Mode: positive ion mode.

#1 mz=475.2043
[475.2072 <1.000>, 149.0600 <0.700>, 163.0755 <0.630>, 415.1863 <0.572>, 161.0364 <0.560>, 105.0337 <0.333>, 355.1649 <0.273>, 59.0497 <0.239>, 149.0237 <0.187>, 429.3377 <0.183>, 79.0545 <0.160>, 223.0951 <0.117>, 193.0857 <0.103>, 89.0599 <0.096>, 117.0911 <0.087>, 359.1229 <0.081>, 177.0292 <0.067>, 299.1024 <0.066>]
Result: Fragments with one fitting formula: 117.0911 C6H13O2+, 89.0599 C4H9O2+, 79.0545 C6H7+, 59.0497 C3H7O+. Observed at 4.6 min.

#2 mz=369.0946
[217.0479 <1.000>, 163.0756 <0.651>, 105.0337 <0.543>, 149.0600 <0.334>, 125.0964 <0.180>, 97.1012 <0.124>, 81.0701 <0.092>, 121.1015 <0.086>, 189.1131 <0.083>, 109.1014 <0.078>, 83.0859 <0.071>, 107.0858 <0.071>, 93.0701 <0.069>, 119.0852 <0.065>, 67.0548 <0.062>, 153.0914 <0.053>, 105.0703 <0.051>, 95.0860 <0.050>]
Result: Ranked ion formulas (unconfirmed): C13H22O10P+ (score 0.52, explains 93%); C18H18NaO7+ (score 0.35, explains 93%). Assuming C13H22O10P+: main product ions: 217.0479 C5H14O7P+, 189.1131 C9H17O4+, 163.0756 C10H11O2+, 153.0914 C9H13O2+, 149.0600 C9H9O2+, 125.0964 C8H13O+, 121.1015 C9H13+, 119.0852 C9H11+, 109.1014 C8H13+, 107.0858 C8H11+, 105.0703 C8H9+, 105.0337 C7H5O+, 97.1012 C7H13+, 95.0860 C7H11+, 93.0701 C7H9+, 83.0859 C6H11+, 81.0701 C6H9+, 67.0548 C5H7+. Observed at 4.6 min.

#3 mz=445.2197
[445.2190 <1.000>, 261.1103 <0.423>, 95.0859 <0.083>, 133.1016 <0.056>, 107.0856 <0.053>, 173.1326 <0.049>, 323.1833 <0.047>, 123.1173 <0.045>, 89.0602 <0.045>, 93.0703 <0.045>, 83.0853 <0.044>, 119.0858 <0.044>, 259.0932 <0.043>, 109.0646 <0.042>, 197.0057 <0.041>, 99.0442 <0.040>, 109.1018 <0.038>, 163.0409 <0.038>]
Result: Tentative composition C23H34NaO7+. Estimated probability 0.71. Observed at 4.6 min.
Fragment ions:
83.0853 C6H11+
89.0602 C4H9O2+
93.0703 C7H9+
95.0859 C7H11+
99.0442 C5H7O2+
107.0856 C8H11+
109.0646 C7H9O+
109.1018 C8H13+
119.0858 C9H11+
123.1173 C9H15+
133.1016 C10H13+
173.1326 C13H17+
197.0057 C6H6NaO6+
261.1103 C13H18NaO4+
323.1833 C16H28NaO5+
445.2190 precursor

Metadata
Sample origin: Homo sapiens
MS platform: Q Exactive
Study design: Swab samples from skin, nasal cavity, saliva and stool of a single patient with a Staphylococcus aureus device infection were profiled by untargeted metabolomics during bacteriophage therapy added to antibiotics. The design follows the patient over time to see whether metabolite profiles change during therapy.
Sample: extract: ethanol-water (1:1); method: C18 reverse phase, positive ESI, Q Exactive; time: day 13; material: skin swab; treatment: bacteriophage therapy with antibiotics; clinical group: Staphylococcus aureus device infection
Study: Bacteriophage
Tags: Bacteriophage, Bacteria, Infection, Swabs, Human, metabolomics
